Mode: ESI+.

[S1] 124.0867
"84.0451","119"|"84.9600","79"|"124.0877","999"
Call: Tentative composition C6H10N3+. This scan alone may not settle the call. RT = 424 s

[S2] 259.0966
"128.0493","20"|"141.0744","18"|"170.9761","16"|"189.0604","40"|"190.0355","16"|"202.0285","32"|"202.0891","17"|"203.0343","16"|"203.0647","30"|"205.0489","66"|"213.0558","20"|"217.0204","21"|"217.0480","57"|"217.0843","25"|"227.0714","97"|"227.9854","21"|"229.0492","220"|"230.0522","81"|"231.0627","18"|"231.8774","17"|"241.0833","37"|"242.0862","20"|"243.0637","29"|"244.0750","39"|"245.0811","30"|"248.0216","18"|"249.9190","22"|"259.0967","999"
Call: Ion formula C15H15O4+; adduct and structure open. This scan alone may not settle the call. Estimated probability 0.98. RT = 449 s.
Assigned peaks: m/z 203.0343 C11H7O4+; m/z 205.0489 C11H9O4+; m/z 213.0558 C13H9O3+; m/z 227.0714 C14H11O3+; m/z 229.0492 C13H9O4+; m/z 245.0811 C14H13O4+; m/z 259.0967 C15H15O4+ precursor

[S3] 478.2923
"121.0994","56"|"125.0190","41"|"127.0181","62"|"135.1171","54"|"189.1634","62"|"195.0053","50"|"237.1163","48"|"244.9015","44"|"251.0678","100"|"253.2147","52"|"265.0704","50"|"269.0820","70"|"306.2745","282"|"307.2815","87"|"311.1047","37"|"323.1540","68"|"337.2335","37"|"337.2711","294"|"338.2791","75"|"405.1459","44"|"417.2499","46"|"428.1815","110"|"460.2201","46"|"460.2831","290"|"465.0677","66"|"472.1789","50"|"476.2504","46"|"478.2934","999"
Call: Tentative composition C23H45NO7P+. RT = 414 s

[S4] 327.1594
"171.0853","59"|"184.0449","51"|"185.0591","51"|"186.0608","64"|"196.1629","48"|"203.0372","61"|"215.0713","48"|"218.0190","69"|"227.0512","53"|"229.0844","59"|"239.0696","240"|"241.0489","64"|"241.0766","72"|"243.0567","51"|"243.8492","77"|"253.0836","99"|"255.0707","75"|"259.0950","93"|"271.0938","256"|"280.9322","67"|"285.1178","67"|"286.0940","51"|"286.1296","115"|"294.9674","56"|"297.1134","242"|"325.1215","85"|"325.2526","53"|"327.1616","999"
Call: Ion formula C20H23O4+; adduct and structure open. RT = 416 s

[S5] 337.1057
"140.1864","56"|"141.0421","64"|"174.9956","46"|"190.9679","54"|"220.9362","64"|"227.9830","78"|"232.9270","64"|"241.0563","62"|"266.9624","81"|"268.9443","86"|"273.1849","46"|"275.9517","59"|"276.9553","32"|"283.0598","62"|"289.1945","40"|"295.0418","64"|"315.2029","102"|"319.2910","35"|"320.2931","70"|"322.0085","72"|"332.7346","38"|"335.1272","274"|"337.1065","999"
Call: Tentative composition C18H18NaO5+. Another ion of the same compound would help confirm this. RT = 425 s

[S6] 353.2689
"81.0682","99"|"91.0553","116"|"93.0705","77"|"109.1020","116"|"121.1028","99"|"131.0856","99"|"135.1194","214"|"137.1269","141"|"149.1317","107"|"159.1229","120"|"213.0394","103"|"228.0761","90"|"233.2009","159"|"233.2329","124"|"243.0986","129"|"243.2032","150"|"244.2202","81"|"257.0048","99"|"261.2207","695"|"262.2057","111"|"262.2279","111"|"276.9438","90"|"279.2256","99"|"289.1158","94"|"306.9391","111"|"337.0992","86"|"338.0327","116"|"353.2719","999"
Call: Mass differences fit C3H9NO2 to 262.2057. By mass alone: 131.0856 C10H11+, 109.1020 C8H13+, 93.0705 C7H9+. RT = 421 s

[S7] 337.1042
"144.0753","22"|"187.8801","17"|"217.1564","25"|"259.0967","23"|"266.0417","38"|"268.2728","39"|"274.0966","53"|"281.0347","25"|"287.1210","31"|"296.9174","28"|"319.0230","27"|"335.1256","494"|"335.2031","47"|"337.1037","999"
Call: Tentative composition C18H18NaO5+. Another ion of the same compound would help confirm this. RT = 423 s

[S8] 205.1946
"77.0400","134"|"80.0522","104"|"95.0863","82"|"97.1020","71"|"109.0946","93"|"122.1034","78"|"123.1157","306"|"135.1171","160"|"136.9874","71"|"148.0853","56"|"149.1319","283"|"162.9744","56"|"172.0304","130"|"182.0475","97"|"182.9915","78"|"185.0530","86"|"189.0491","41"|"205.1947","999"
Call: Tentative composition C15H25+. RT = 417 s

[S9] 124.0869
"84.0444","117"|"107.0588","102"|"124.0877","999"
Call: Tentative composition C6H10N3+. This scan alone may not settle the call. RT = 437 s

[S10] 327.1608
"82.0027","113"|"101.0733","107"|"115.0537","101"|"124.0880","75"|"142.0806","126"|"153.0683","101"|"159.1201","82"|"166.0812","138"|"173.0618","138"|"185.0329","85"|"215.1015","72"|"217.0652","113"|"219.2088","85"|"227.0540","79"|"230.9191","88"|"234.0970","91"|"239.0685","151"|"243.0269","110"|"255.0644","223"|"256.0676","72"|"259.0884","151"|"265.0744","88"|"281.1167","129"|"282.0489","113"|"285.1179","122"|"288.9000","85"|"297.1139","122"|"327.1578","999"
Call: Tentative composition C20H23O4+. This scan alone may not settle the call. RT = 449 s

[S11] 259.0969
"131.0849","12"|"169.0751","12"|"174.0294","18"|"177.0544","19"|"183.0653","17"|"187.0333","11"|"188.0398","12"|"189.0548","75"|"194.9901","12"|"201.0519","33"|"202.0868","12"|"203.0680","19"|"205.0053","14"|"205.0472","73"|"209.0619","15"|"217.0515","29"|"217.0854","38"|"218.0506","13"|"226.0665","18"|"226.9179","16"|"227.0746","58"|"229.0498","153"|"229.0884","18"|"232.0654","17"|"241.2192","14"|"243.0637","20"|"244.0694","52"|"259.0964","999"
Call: Ion formula C15H15O4+; adduct and structure open. This scan alone may not settle the call. RT = 450 s

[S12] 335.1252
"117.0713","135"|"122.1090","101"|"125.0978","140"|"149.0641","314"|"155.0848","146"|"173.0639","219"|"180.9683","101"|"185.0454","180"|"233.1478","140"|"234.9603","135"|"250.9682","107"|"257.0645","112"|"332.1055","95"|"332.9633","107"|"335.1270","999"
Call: Ion formula C19H20NaO4+; adduct and structure open. Another ion of the same compound would help confirm this. RT = 424 s

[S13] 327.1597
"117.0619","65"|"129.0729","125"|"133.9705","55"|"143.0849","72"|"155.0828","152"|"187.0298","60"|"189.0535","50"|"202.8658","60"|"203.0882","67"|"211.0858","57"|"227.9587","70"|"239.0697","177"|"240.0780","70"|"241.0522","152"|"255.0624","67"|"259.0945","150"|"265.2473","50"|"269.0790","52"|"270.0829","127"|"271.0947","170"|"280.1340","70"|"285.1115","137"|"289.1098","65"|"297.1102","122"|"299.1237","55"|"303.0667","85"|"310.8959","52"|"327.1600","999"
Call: C20H23O4+; most likely C20H22O4 as [M+H]+. No structure assigned. RT = 448 s

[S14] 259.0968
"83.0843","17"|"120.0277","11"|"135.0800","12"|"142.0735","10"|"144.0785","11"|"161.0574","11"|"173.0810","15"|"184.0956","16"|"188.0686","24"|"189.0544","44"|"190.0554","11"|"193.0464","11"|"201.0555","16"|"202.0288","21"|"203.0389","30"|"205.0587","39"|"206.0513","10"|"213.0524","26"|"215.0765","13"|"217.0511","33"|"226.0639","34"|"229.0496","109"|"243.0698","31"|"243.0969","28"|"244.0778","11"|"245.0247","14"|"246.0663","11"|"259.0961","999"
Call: [M+H]+ of C15H14O4; a weak lead is Xanthoxyletin, COc1c2c(cc3oc(=O)ccc13)OC(C)(C)C=C2 or something close to it. RT = 448 s

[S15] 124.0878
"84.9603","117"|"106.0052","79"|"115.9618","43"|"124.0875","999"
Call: Tentative composition C6H10N3+. This scan alone may not settle the call. RT = 430 s

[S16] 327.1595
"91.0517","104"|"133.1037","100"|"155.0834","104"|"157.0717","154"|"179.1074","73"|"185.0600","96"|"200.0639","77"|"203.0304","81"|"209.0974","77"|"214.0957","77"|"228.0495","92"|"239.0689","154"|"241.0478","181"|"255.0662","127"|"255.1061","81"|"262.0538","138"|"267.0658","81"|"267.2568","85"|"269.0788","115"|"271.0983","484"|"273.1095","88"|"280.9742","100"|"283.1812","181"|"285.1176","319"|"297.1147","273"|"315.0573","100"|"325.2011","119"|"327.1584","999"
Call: C20H23O4+; most likely C20H22O4 as [M+H]+. No structure assigned. RT = 447 s

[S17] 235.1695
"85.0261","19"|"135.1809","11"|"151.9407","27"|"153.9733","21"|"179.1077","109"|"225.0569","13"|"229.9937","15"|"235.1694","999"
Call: Tentative composition C15H23O2+. Estimated probability 0.85. RT = 429 s.
Assigned peaks: m/z 179.1077 C11H15O2+; m/z 235.1694 C15H23O2+ precursor

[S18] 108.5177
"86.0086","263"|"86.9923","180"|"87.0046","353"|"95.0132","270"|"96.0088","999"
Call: Not annotated. RT = 447 s

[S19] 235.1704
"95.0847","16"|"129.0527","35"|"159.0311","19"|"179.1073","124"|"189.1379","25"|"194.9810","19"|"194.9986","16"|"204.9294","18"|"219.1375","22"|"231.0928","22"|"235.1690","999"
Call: [M+H]+ of C15H22O2, probably 3,5-Ditert-butyl-4-hydroxybenzaldehyde, CC(C)(C)c1cc(C=O)cc(C(C)(C)C)c1O. This scan alone may not settle the call. Estimated probability 0.85. RT = 427 s.
Assigned peaks: m/z 95.0847 C7H11+; m/z 179.1073 C11H15O2+ from *c1cc(C=O)cc(C(C)(C)C)c1O; m/z 219.1375 C14H19O2+; m/z 235.1690 C15H23O2+ precursor
Structure candidates for C15H22O2 [M+H]+, most likely first: 85% 3,5-Ditert-butyl-4-hydroxybenzaldehyde, CC(C)(C)c1cc(C=O)cc(C(C)(C)C)c1O; 4% 3,5-Di-tert-butylsalicylaldehyde, CC(C)(C)c1cc(C=O)c(O)c(C(C)(C)C)c1; 11% not listed

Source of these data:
Species: Citrus sinensis
MS platform: maXis 4G
Preparation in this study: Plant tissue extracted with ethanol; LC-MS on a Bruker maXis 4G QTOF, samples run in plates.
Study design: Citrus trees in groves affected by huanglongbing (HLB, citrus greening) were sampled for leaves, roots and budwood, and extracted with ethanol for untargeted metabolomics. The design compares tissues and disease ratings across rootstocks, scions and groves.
Material: Budwood
Health: Sick
Strain: Valencia
Hlb disease rating: 4
Genotype: rootstock: Swingle
Title: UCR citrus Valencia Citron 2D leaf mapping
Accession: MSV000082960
